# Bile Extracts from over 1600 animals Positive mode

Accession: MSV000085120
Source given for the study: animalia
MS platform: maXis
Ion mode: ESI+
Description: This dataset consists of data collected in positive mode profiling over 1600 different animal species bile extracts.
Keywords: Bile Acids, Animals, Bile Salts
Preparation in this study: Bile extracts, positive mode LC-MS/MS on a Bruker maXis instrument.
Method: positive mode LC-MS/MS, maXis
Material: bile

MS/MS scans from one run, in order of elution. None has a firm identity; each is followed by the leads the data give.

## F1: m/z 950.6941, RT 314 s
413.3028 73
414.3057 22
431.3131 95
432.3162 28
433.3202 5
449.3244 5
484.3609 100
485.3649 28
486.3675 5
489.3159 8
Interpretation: Tentative composition C54H96NO12+. Another ion of the same compound would help confirm this. Estimated probability 0.65.
Peak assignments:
489.3159 = C36H41O+
431.3131 = C27H43O4+
413.3028 = C27H41O3+

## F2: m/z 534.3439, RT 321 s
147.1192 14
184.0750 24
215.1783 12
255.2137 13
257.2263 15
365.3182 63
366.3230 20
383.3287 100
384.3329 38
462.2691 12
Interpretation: Composition C27H52NO7S+; not identified further. This scan alone may not settle the call.

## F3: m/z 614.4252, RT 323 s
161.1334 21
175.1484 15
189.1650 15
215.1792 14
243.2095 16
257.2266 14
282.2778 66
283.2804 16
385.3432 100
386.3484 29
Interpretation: Tentative composition C33H60NO9+. This scan alone may not settle the call. Estimated probability 0.73.
Peak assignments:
385.3432 = C27H45O+
282.2778 = C18H36NO+
257.2266 = C19H29+
243.2095 = C18H27+
215.1792 = C16H23+
189.1650 = C14H21+
175.1484 = C13H19+
161.1334 = C12H17+

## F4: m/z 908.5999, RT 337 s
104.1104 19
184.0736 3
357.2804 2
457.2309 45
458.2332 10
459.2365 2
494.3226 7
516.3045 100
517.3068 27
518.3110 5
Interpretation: Tentative composition C50H87NO11P+. This scan alone may not settle the call. Estimated probability 0.72.
Peak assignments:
516.3045 = C26H47NO7P+

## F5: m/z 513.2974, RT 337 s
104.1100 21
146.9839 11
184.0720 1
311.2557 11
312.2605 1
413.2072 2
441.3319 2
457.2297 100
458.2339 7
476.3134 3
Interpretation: Tentative composition C25H46NaO9+. This scan alone may not settle the call. Some main peaks are unassigned, so the spectrum may be mixed.

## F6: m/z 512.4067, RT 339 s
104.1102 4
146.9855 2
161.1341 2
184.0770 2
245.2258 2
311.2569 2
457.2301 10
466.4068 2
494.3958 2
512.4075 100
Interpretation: Neutral losses: H2O to 494.3958, CH2O2 to 466.4068.

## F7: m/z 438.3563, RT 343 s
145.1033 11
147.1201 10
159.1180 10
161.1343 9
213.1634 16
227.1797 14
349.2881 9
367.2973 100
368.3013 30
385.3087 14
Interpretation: Likely formula C26H44O4 ([M+NH4]+, ion C26H48NO4+). Class: Steroids and steroid derivatives. Estimated probability 0.77.
Peak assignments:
385.3087 = C26H41O2+ (2 H2O + NH3 lost)
367.2973 = C26H39O+ (H9NO3 lost)
349.2881 = C26H37+ (H11NO4 lost)
227.1797 = C17H23+
213.1634 = C16H21+
161.1343 = C12H17+
159.1180 = C12H15+
145.1033 = C11H13+
Structure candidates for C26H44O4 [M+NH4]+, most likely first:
18% CCC(=O)CCC(C)C1CCC2C3C(O)CC4CC(O)CCC4(C)C3CC(O)C12C
4% CC(=O)CCC(C)C1CCC2C3C(O)CC4(C)CC(O)CCC4(C)C3CC(O)C12C
78% something else

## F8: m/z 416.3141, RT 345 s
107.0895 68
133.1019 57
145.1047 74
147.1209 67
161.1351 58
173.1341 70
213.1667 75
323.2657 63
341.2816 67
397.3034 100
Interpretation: Composition C26H42NO3+; not identified further. Some main peaks are unassigned, so the spectrum may be mixed.
